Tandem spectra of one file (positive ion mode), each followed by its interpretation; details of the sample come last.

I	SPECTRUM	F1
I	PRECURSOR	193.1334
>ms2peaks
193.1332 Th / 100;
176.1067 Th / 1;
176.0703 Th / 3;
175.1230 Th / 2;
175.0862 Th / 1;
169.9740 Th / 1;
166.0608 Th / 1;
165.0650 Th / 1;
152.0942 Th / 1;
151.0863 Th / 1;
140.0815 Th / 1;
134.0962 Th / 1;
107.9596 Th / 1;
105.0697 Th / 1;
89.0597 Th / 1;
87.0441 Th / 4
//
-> Best ion formula, uncertain: C11H17N2O+. Elutes at 144 s.

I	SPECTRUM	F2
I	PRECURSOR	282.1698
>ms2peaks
282.1708 Th / 100 C15H24NO4+ (precursor);
265.1178 Th / 1;
264.1604 Th / 3;
264.1449 Th / 1;
264.1243 Th / 2;
264.0877 Th / 4;
254.1864 Th / 2;
246.1330 Th / 1;
246.0769 Th / 1;
241.1192 Th / 1;
239.1487 Th / 14;
236.1643 Th / 1 C14H22NO2+ (loss of CH2O2);
236.0933 Th / 1;
222.1479 Th / 2 C13H20NO2+ (loss of C2H4O2);
218.0820 Th / 1;
214.1066 Th / 2 C10H16NO4+ (loss of C5H8);
195.1231 Th / 1;
194.1363 Th / 1;
192.1022 Th / 1 C11H14NO2+ (loss of C4H10O2);
177.1120 Th / 2;
151.0969 Th / 1 C6H15O4+ (loss of C9H9N);
133.0857 Th / 14;
89.0596 Th / 17;
87.0444 Th / 1 C4H7O2+ (loss of C11H17NO2);
84.0809 Th / 1 C5H10N+ (loss of C10H14O4)
//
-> Ion C15H24NO4+, likely [M+H]+ of C15H23NO4; structure open. Estimated probability 0.71. Elutes at 144 s.

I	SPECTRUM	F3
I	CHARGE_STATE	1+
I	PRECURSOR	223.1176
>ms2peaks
205.1358 Th / 6;
205.0949 Th / 9;
177.0542 Th / 8;
149.0233 Th / 25;
117.0546 Th / 5 C5H9O3+ (loss of C4H10O3);
113.0595 Th / 5 C6H9O2+ (loss of C3H10O4);
99.0439 Th / 100 C5H7O2+ (loss of C4H12O4);
92.0574 Th / 4;
91.0542 Th / 5 C7H7+ (loss of C2H12O6);
89.0596 Th / 6 C4H9O2+ (loss of C5H10O4)
//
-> Ion C9H19O6+, likely [M+H]+ of C9H18O6; structure open. Estimated probability 0.77. Elutes at 145 s.

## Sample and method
Source given for the study: environmental samples
Mass spectrometer: Q Exactive
Preparation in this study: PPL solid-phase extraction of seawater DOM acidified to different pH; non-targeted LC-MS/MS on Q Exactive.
Setting: coastal pier, seawater
Extract: PPL solid-phase extraction at pH 5
Material: seawater dissolved organic matter
Treatment: sample pH 5 before extraction
Study: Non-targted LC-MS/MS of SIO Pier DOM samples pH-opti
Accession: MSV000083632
